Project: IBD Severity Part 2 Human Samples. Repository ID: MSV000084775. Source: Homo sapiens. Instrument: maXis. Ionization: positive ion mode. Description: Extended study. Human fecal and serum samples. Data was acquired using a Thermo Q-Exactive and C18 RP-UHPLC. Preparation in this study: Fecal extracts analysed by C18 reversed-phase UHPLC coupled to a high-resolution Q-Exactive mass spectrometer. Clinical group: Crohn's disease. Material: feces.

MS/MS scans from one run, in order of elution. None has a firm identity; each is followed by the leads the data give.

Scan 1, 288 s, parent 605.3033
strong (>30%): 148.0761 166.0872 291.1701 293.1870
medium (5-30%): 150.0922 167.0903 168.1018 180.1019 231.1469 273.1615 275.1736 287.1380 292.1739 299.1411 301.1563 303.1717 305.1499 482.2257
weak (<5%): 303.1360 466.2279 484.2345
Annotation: C33H41N4O7+; most likely C33H40N4O7 as [M+H]+. No structure assigned.
Annotated peaks: 484.2345 C27H34NO7+; 466.2279 C26H32N3O5+; 303.1360 C21H19O2+; 299.1411 C22H19O+; 287.1380 C16H19N2O3+; 275.1736 C16H23N2O2+; 231.1469 C14H19N2O+; 180.1019 C10H14NO2+; 168.1018 C9H14NO2+; 166.0872 C9H12NO2+; 150.0922 C9H12NO+; 148.0761 C9H10NO+

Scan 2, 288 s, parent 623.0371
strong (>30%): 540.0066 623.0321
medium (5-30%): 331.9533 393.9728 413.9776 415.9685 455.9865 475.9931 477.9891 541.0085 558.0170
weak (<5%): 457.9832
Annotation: Reads as inorganic or metal-containing ion. A better scan would help confirm this.

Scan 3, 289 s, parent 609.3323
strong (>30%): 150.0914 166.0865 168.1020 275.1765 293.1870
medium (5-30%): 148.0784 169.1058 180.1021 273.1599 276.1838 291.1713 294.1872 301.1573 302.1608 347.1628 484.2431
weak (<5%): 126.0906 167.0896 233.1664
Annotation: C33H45N4O7+; most likely C33H44N4O7 as [M+H]+. No structure assigned.
Candidates for C33H44N4O7 [M+H]+, with the chance of each: 0.10 CCC1=C(C)C(Cc2[nH]c(Cc3[nH]c(CC4NC(=O)C(C)=C4CCO)c(C)c3CCC(=O)O)c(CCC(=O)O)c2C)NC1=O; 0.90 something else
Annotated peaks: 347.1628 C23H23O3+; 301.1573 C22H21O+; 294.1872 C13H28NO6+; 180.1021 C10H14NO2+; 168.1020 C9H14NO2+; 166.0865 C9H12NO2+; 150.0914 C9H12NO+; 126.0906 C7H12NO+

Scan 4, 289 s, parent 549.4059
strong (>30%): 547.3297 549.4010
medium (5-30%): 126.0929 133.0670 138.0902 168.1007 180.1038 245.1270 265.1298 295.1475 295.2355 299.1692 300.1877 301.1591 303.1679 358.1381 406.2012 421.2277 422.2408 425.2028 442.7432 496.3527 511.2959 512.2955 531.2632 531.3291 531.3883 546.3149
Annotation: Tentative composition C30H53N4O5+. A better scan would help confirm this.

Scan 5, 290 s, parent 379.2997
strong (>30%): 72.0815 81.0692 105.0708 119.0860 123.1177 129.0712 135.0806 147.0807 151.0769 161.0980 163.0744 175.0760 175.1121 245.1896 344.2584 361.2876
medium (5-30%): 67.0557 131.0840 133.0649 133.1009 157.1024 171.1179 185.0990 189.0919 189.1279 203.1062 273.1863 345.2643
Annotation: Tentative composition C22H39N2O3+.
Annotated peaks: 344.2584 C22H34NO2+ loss of H2O + NH3; 245.1896 C17H25O+; 203.1062 C13H15O2+; 189.1279 C13H17O+; 189.0919 C12H13O2+; 175.1121 C12H15O+; 175.0760 C11H11O2+; 171.1179 C13H15+; 163.0744 C10H11O2+; 147.0807 C10H11O+; 135.0806 C9H11O+; 133.1009 C10H13+; 133.0649 C9H9O+; 131.0840 C10H11+; 123.1177 C9H15+; 119.0860 C9H11+; 105.0708 C8H9+; 81.0692 C6H9+; 72.0815 C4H10N+; 67.0557 C5H7+

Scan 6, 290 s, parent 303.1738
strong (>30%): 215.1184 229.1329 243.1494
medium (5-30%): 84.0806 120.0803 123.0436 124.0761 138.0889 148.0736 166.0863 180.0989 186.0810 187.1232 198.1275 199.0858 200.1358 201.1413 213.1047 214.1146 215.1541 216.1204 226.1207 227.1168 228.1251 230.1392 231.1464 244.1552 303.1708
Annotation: Tentatively CCC1=C(C)C(=O)NC1=Cc1[nH]c(C)c(CCC(=O)O)c1C or a related isomer (C17H22N2O3, [M+H]+). Class: Tetrapyrroles and derivatives.
Candidates for C17H22N2O3 [M+H]+, with the chance of each: 0.20 CCC1=C(C)C(=O)NC1=Cc1[nH]c(C)c(CCC(=O)O)c1C; 0.04 CCC1=C(CC)C(=Cc2[nH]cc(CCC(=O)O)c2C)NC1=O; 0.03 CCC1=C(C)C(=O)NC1=Cc1cc(C)c(CCCC(=O)O)[nH]1; 0.73 something else
Annotated peaks: 303.1708 C17H23N2O3+ precursor; 243.1494 C15H19N2O+ loss of C2H4O2; 231.1464 C14H19N2O+ loss of C3H4O2; 229.1329 C14H17N2O+ loss of C3H6O2; 227.1168 C14H15N2O+ loss of C3H8O2; 226.1207 C15H16NO+ loss of C2H7NO2; 215.1541 C14H19N2+ loss of C3H4O3; 215.1184 C13H15N2O+ loss of C4H8O2; 199.0858 C12H11N2O+; 198.1275 C14H16N+; 187.1232 C12H15N2+; 180.0989 C10H14NO2+; 166.0863 C9H12NO2+; 148.0736 C9H10NO+; 138.0889 C8H12NO+; 124.0761 C7H10NO+; 123.0436 C7H7O2+; 120.0803 C8H10N+; 84.0806 C5H10N+

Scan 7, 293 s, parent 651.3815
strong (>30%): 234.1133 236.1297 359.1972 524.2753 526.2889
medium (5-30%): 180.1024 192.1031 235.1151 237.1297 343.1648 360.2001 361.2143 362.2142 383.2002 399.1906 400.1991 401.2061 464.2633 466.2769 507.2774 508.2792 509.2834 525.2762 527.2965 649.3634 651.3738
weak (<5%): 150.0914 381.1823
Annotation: Tentative composition C36H51N4O7+.
Annotated peaks: 651.3738 C36H51N4O7+ precursor; 527.2965 C31H43O7+; 509.2834 C31H41O6+; 466.2769 C25H40NO7+; 464.2633 C25H38NO7+; 400.1991 C25H26N3O2+; 381.1823 C22H25N2O4+; 362.2142 C17H32NO7+; 237.1297 C10H21O6+; 192.1031 C11H14NO2+; 180.1024 C10H14NO2+; 150.0914 C9H12NO+

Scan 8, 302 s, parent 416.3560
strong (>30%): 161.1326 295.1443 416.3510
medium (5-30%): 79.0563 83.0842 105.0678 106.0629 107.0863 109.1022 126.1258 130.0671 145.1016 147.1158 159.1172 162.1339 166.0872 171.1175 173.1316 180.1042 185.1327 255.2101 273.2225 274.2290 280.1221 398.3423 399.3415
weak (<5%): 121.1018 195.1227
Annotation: [M+H]+ of C27H45NO2; best candidate, uncertain: Tomatidine, CC1CCC2(NC1)OC1CC3C4CCC5CC(O)CCC5(C)C4CCC3(C)C1C2C.
Candidates for C27H45NO2 [M+H]+, with the chance of each: 0.61 Tomatidine, CC1CCC2(NC1)OC1CC3C4CCC5CC(O)CCC5(C)C4CCC3(C)C1C2C; 0.08 CC1=C(CCC(C)CN)OC2CC3C4CCC5CC(O)CCC5(C)C4CCC3(C)C12; 0.31 something else
Annotated peaks: 416.3510 C27H46NO2+ precursor; 398.3423 C27H44NO+ loss of H2O; 273.2225 C19H29O+; 255.2101 C19H27+; 185.1327 C14H17+; 173.1316 C13H17+; 171.1175 C13H15+; 166.0872 C9H12NO2+; 161.1326 C12H17+; 159.1172 C12H15+; 147.1158 C11H15+; 145.1016 C11H13+; 126.1258 C8H16N+; 121.1018 C9H13+; 109.1022 C8H13+; 107.0863 C8H11+; 106.0629 C7H8N+; 105.0678 C8H9+; 83.0842 C6H11+

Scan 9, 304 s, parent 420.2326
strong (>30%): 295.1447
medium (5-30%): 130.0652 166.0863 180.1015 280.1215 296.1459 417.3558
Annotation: Tentative composition C25H30N3O3+.
Annotated peaks: 180.1015 C10H14NO2+; 166.0863 C9H12NO2+; 130.0652 C9H8N+

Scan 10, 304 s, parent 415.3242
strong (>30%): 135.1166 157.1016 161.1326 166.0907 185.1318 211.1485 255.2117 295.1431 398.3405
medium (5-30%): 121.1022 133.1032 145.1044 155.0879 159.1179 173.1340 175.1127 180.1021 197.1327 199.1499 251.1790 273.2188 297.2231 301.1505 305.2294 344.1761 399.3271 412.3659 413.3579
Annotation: Composition C27H43O3+; not identified further. A better scan would help confirm this. Some main peaks are unassigned, so the spectrum may be mixed.

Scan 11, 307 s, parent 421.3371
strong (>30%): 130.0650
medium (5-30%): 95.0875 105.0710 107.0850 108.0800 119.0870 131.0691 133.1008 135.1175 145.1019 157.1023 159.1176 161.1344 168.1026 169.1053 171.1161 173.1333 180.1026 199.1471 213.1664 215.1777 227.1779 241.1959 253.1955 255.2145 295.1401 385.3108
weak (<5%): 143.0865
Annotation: Composition C26H45O4+; not identified further. Some main peaks are unassigned, so the spectrum may be mixed.

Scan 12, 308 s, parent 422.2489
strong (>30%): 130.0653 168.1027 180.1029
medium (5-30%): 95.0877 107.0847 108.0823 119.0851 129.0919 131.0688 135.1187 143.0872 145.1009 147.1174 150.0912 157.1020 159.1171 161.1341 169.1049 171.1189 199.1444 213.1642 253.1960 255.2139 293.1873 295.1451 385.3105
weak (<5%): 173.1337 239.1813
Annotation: C25H32N3O3+; most likely C25H31N3O3 as [M+H]+. No structure assigned. A better scan would help confirm this.
Annotated peaks: 253.1960 C19H25+; 213.1642 C16H21+; 199.1444 C10H19N2O2+; 180.1029 C10H14NO2+; 168.1027 C9H14NO2+; 159.1171 C12H15+; 157.1020 C12H13+; 150.0912 C9H12NO+; 147.1174 C11H15+; 145.1009 C11H13+; 130.0653 C9H8N+; 129.0919 C7H13O2+; 119.0851 C9H11+; 107.0847 C8H11+

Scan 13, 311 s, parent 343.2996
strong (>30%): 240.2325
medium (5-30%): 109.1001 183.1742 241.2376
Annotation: Tentative composition C19H39N2O3+. A better scan would help confirm this.
Annotated peaks: 240.2325 C15H30NO+; 183.1742 C12H23O+; 109.1001 C8H13+

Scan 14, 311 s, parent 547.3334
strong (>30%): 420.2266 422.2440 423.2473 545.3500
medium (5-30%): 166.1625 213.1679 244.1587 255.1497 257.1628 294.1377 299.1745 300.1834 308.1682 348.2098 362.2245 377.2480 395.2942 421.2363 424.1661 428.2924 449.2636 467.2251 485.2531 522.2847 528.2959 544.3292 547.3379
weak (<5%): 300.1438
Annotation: C32H43N4O4+; most likely C32H42N4O4 as [M+H]+. No structure assigned. A better scan would help confirm this.
Annotated peaks: 485.2531 C29H33N4O3+ loss of C3H10O; 421.2363 C27H33O4+; 395.2942 C27H39O2+; 377.2480 C26H33O2+; 362.2245 C23H28N3O+; 257.1628 C16H21N2O+; 255.1497 C16H19N2O+; 213.1679 C10H21N4O+

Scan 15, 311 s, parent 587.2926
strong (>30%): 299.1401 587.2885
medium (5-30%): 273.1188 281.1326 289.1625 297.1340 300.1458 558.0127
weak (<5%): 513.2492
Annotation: C33H39N4O6+; most likely C33H38N4O6 as [M+H]+. No structure assigned. A better scan would help confirm this.
Candidates for C33H38N4O6 [M+H]+, with the chance of each: 0.30 C=CC1=C(C)C(=O)NC1=Cc1[nH]c(Cc2[nH]c(CC3NC(=O)C(C=C)=C3C)c(C)c2CCC(=O)O)c(CCC(=O)O)c1C; 0.70 something else
Annotated peaks: 587.2885 C33H39N4O6+ precursor; 513.2492 C30H33N4O4+ loss of C3H6O2; 281.1326 C22H17+

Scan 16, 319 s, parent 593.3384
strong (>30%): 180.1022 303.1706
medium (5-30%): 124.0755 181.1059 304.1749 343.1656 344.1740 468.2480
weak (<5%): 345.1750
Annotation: Tentative composition C33H45N4O6+. A better scan would help confirm this.
Candidates for C33H44N4O6 [M+H]+, with the chance of each: 0.25 Urobilinogen, CCC1=C(C)C(Cc2[nH]c(Cc3[nH]c(CC4NC(=O)C(C)=C4CC)c(C)c3CCC(=O)O)c(CCC(=O)O)c2C)NC1=O; 0.75 something else
Annotated peaks: 344.1740 C22H22N3O+; 180.1022 C10H14NO2+; 124.0755 C7H10NO+

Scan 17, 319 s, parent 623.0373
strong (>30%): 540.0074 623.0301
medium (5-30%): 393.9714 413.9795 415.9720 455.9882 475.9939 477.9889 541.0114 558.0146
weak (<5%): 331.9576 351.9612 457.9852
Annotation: Reads as inorganic or metal-containing ion. A better scan would help confirm this.

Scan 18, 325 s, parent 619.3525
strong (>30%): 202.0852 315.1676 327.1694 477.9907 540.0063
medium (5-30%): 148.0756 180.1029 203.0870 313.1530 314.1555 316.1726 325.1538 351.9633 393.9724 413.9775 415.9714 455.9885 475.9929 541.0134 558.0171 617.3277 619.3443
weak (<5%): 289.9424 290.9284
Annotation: [M+Na]+ of C33H48N4O6; best candidate, uncertain: Stercobilinogen, CCC1C(=O)NC(Cc2[nH]c(Cc3[nH]c(CC4NC(=O)C(C)C4CC)c(C)c3CCC(=O)O)c(CCC(=O)O)c2C)C1C.
Candidates for C33H48N4O6 [M+Na]+, with the chance of each: 0.70 Stercobilinogen, CCC1C(=O)NC(Cc2[nH]c(Cc3[nH]c(CC4NC(=O)C(C)C4CC)c(C)c3CCC(=O)O)c(CCC(=O)O)c2C)C1C; 0.30 something else
Annotated peaks: 619.3443 C33H48N4NaO6+ precursor; 180.1029 C10H14NO2+; 148.0756 C9H10NO+

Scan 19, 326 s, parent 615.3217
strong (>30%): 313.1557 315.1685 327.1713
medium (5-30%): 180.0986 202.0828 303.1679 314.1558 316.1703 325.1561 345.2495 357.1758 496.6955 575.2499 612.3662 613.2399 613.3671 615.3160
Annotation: C33H44N4NaO6+; most likely C33H44N4O6 as [M+Na]+. No structure assigned. A better scan would help confirm this.
Candidates for C33H44N4O6 [M+Na]+, with the chance of each: 0.38 Urobilinogen, CCC1=C(C)C(Cc2[nH]c(Cc3[nH]c(CC4NC(=O)C(C)=C4CC)c(C)c3CCC(=O)O)c(CCC(=O)O)c2C)NC1=O; 0.07 CCC1=C(C)C(Cc2[nH]c(Cc3[nH]c(CC4NC(=O)C(CC)=C4C)c(C)c3CCC(=O)O)c(CCC(=O)O)c2C)NC1=O; 0.55 something else
